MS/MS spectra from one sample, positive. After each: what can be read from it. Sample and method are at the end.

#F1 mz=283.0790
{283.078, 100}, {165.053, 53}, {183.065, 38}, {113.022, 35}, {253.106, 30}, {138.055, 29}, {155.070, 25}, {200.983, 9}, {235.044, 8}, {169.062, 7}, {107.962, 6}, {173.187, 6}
Ion formula probably C11H16NaO7+. Eluted at 7.1 min.
Structure candidates for C11H16O7 [M+Na]+, most likely first: 7-(3-carboxypropanoyloxy)-4-oxoheptanoic acid, O=C(O)CCC(=O)CCCOC(=O)CCC(=O)O, p=14%; other, p=86%
Peak formulas, by exact mass: 113.022 C3H6NaO3+; 155.070 C8H11O3+; 165.053 C7H10NaO3+; 183.065 C9H11O4+; 283.078 C11H16NaO7+ precursor

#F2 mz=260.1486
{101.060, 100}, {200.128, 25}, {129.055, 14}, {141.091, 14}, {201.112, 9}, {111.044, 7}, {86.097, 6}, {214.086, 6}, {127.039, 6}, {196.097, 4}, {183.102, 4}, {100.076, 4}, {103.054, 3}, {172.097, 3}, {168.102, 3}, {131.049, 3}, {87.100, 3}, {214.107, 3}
Ion formula probably C12H22NO5+. Eluted at 7.0 min.
Peak formulas, by exact mass: 86.097 C5H12N+; 101.060 C5H9O2+; 111.044 C6H7O2+; 127.039 C6H7O3+; 129.055 C6H9O3+; 141.091 C8H13O2+; 183.102 C10H15O3+ (loss of C2H7NO2); 196.097 C10H14NO3+ (loss of C2H8O2); 200.128 C10H18NO3+ (loss of C2H4O2); 201.112 C10H17O4+ (loss of C2H5NO)

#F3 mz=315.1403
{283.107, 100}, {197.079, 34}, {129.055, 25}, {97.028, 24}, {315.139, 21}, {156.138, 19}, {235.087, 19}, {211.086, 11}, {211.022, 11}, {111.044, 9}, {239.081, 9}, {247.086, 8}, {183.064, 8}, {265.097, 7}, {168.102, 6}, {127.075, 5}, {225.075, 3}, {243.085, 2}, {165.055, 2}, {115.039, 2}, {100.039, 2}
Fragments with one fitting formula: 97.028 C5H5O2+. No confident formula. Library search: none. Eluted at 7.1 min.

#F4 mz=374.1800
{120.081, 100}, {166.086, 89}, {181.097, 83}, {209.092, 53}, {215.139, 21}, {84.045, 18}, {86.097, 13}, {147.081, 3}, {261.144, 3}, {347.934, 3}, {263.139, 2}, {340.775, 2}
Fragments with one fitting formula: 120.081 C8H10N+, 86.097 C5H12N+, 84.045 C4H6NO+. No confident formula. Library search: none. Eluted at 7.1 min.

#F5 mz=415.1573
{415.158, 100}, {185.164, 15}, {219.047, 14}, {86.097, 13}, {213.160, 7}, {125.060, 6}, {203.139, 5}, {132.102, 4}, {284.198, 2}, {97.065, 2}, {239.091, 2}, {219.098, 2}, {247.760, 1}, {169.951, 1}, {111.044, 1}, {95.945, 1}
Fragments with one fitting formula: 125.060 C7H9O2+, 111.044 C6H7O2+, 97.065 C6H9O+, 86.097 C5H12N+. No confident formula. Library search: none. Eluted at 7.2 min.

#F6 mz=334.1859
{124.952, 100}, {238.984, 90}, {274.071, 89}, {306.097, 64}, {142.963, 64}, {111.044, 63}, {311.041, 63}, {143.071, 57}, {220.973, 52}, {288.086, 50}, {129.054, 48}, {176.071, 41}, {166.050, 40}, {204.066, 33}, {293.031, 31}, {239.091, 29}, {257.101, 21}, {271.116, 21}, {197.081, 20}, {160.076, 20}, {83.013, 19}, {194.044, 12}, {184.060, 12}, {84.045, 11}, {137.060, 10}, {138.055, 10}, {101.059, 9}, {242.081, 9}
Likely calcium adduct ion: CaC10H31N4O4Na+. Eluted at 7.2 min.

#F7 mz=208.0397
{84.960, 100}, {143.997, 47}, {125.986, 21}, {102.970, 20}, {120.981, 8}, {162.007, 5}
Likely calcium adduct ion: CaC7H10N3O2+. Eluted at 7.1 min.

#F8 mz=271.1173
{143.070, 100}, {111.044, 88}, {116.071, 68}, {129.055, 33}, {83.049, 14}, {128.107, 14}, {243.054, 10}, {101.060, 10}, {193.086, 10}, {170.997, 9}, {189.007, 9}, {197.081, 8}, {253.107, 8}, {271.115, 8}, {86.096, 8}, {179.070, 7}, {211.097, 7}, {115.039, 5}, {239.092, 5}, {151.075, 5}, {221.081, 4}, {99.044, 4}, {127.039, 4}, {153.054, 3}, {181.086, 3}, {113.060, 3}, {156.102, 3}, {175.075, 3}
Ion formula probably C13H19O6+. Eluted at 7.0 min.
Peak formulas, by exact mass: 83.049 C5H7O+; 101.060 C5H9O2+; 111.044 C6H7O2+; 115.039 C5H7O3+; 129.055 C6H9O3+; 143.070 C7H11O3+; 151.075 C9H11O2+; 179.070 C10H11O3+ (loss of C3H8O3); 193.086 C11H13O3+ (loss of C2H6O3); 197.081 C10H13O4+ (loss of C3H6O2); 211.097 C11H15O4+ (loss of C2H4O2); 239.092 C12H15O5+ (loss of CH4O); 253.107 C13H17O5+ (loss of H2O); 271.115 C13H19O6+ precursor

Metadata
Organism or sample type: Serratia plymuthica
MS platform: Q-Exactive
Preparation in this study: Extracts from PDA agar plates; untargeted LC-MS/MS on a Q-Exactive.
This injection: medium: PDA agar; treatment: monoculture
Data set: Fusarium - Serratia Interaction
Accession: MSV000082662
